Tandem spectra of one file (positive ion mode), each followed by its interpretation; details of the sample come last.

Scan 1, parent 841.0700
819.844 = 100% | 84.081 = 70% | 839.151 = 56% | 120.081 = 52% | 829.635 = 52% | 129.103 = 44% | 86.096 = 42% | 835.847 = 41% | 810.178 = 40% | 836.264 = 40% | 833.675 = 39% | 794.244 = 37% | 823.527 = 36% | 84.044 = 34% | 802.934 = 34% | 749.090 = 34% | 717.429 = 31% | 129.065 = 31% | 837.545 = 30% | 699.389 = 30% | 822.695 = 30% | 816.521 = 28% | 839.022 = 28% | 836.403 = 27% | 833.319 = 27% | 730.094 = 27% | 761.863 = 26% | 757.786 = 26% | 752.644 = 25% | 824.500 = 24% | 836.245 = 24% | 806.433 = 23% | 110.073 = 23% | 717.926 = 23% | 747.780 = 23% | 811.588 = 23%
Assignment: No formula scored well. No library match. The spectrum may be mixed. Observed at 532 s. Collision energy 15.

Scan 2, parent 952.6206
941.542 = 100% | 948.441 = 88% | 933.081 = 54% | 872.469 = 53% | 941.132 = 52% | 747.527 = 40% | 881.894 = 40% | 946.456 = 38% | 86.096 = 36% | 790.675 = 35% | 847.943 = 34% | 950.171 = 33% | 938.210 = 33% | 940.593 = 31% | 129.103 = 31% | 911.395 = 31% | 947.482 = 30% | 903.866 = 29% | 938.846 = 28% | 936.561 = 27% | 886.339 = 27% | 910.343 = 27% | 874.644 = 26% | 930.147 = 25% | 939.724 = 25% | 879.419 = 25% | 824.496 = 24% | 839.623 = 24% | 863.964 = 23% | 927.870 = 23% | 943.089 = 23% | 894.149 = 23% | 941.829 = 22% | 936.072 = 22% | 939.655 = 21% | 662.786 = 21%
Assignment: No formula scored well. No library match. The spectrum may be mixed. Observed at 536 s. Collision energy 15.

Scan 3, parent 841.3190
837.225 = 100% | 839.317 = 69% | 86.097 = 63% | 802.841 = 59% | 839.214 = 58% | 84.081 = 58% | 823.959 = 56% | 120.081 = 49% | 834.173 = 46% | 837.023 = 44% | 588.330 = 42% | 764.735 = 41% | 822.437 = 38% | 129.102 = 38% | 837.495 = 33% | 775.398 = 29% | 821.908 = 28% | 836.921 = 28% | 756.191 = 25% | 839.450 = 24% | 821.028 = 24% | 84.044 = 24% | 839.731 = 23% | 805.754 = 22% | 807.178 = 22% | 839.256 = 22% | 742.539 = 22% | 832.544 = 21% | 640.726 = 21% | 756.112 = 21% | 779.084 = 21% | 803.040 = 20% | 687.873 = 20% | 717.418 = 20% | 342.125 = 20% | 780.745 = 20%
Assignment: No formula scored well. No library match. The spectrum may be mixed. Observed at 538 s. Collision energy 15.

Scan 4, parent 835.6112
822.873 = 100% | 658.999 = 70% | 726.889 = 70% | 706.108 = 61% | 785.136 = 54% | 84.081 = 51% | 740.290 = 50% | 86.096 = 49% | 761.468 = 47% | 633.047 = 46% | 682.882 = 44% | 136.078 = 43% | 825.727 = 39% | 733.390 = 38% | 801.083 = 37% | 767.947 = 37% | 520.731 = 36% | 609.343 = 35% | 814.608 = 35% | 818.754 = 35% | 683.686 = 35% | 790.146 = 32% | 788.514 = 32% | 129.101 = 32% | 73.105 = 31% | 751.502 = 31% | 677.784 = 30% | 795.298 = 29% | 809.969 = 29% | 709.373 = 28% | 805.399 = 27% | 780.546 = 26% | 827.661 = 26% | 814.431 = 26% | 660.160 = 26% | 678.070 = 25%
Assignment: No formula scored well. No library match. The spectrum may be mixed. Observed at 539 s. Collision energy 15.

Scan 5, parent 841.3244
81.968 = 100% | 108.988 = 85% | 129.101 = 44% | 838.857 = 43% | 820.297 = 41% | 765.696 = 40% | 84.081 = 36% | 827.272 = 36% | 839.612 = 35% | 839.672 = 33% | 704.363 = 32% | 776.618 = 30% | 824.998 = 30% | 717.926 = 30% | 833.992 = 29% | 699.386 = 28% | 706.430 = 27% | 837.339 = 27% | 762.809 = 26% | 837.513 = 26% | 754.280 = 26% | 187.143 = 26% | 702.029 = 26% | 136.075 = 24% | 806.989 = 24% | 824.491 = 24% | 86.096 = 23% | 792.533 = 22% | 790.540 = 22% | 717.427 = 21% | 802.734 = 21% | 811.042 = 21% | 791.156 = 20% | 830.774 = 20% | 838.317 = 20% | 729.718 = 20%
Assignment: No formula scored well. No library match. The spectrum may be mixed. Observed at 544 s. Collision energy 15.

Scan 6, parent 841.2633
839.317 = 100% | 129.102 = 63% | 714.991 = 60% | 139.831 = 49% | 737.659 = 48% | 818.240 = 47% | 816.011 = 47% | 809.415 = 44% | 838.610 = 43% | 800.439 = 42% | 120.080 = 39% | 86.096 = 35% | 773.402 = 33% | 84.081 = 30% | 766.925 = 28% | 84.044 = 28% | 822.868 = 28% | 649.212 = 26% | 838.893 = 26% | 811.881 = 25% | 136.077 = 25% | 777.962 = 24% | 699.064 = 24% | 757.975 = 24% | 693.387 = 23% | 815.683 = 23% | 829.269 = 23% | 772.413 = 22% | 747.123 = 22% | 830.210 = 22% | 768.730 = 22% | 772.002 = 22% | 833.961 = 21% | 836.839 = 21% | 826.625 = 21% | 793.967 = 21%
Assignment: No formula scored well. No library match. The spectrum may be mixed. Observed at 547 s. Collision energy 15.

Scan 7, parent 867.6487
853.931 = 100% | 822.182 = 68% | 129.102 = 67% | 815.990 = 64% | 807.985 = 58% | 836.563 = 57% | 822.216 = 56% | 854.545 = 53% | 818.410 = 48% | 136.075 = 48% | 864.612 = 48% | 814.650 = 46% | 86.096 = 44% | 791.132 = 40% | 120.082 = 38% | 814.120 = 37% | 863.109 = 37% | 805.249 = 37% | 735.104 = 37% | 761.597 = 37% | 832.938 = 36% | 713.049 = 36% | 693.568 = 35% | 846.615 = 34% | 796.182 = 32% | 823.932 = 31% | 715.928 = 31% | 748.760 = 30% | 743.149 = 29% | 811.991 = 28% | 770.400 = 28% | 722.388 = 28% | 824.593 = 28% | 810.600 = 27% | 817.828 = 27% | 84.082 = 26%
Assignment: No formula scored well. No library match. The spectrum may be mixed. Observed at 547 s. Collision energy 15.

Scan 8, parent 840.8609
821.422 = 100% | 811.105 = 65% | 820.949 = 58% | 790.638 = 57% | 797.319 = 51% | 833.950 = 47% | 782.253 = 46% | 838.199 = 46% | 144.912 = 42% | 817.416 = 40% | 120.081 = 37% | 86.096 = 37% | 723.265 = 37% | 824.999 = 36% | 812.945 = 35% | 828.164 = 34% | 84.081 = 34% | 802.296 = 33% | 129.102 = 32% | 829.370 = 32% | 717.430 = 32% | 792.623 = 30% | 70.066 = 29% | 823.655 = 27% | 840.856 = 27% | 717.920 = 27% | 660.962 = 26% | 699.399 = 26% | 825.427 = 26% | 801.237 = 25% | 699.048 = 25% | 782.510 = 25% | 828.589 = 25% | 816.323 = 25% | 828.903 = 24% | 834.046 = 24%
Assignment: No formula scored well. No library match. The spectrum may be mixed. Observed at 549 s. Collision energy 15.

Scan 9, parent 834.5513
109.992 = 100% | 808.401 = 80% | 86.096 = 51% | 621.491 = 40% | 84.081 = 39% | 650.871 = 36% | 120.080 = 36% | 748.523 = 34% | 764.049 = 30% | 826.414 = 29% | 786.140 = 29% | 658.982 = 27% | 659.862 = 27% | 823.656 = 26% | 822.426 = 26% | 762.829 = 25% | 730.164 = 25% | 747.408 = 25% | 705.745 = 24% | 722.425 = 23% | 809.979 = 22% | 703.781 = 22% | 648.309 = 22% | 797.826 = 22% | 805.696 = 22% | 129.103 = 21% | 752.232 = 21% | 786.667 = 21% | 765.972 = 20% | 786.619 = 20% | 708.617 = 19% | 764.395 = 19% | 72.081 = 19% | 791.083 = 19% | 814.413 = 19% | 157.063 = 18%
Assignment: No formula scored well. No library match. The spectrum may be mixed. Observed at 550 s. Collision energy 15.

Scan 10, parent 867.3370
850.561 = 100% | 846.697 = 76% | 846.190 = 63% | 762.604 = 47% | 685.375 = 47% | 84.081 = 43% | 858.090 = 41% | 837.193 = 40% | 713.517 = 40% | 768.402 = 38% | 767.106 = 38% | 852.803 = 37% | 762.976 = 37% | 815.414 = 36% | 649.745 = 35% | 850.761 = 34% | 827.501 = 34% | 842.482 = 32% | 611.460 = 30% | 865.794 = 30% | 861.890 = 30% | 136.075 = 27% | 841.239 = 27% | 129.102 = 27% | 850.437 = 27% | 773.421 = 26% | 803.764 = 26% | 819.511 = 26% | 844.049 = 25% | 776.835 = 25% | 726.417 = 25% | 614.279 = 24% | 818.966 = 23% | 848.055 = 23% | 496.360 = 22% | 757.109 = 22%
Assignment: No formula scored well. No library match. The spectrum may be mixed. Observed at 552 s. Collision energy 15.

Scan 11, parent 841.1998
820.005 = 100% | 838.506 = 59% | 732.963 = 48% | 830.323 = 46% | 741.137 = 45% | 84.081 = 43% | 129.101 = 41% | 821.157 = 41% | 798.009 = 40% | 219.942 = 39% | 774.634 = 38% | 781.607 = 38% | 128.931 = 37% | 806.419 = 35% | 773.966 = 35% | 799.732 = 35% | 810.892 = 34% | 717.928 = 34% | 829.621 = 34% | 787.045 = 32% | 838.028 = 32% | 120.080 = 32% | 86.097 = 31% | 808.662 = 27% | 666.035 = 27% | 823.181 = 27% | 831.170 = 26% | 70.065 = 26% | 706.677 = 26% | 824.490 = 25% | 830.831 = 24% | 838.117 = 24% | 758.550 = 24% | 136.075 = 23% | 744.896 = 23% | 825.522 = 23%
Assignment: No formula scored well. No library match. The spectrum may be mixed. Observed at 553 s. Collision energy 15.

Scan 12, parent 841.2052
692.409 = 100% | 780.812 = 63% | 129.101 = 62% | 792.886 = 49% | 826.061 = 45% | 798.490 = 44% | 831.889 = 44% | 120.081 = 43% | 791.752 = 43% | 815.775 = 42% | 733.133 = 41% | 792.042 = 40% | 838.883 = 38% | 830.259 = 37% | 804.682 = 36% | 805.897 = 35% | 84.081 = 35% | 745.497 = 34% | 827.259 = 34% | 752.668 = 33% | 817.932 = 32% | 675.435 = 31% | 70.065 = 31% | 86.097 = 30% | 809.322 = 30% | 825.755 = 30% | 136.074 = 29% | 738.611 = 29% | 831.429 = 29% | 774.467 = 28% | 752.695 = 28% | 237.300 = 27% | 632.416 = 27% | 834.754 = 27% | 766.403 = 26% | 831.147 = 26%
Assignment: No formula scored well. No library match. The spectrum may be mixed. Observed at 561 s. Collision energy 15.

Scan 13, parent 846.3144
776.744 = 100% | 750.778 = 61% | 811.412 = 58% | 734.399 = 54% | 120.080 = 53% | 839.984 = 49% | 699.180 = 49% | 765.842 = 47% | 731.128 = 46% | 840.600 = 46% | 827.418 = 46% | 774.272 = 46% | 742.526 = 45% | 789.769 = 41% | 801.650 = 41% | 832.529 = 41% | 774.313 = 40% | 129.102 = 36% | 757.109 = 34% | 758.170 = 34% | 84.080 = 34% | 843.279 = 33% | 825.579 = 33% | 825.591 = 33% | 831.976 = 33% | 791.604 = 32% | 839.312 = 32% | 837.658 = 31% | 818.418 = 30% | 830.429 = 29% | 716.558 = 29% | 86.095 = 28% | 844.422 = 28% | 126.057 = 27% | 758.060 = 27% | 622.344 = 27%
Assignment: No formula scored well. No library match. The spectrum may be mixed. Observed at 564 s. Collision energy 15.

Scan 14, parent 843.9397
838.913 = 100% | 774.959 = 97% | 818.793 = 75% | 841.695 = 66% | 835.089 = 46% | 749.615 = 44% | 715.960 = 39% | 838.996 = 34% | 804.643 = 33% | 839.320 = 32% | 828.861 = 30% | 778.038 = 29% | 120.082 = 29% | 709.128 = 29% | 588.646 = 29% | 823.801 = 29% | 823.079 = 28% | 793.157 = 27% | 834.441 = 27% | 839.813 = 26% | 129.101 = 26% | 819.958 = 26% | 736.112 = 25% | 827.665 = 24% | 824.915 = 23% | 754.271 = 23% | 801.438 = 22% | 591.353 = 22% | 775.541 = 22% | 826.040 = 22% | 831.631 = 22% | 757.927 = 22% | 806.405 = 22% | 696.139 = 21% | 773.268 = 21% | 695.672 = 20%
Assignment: No formula scored well. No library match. The spectrum may be mixed. Observed at 567 s. Collision energy 15.

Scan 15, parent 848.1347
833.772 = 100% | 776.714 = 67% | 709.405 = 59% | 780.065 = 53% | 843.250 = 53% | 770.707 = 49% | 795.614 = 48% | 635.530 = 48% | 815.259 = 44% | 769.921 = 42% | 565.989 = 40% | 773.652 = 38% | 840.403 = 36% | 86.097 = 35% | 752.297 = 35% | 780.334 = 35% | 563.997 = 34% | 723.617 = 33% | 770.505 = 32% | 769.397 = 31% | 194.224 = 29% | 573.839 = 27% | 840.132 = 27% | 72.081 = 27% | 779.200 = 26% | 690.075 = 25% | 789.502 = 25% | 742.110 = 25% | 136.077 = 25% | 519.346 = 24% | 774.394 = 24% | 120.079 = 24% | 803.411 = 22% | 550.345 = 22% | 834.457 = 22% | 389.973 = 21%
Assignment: Mass differences fit C5H8 to 780.065. No formula scored well. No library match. The spectrum may be mixed. Observed at 568 s. Collision energy 15.

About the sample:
MS platform: Waters SYNAPT G2-S
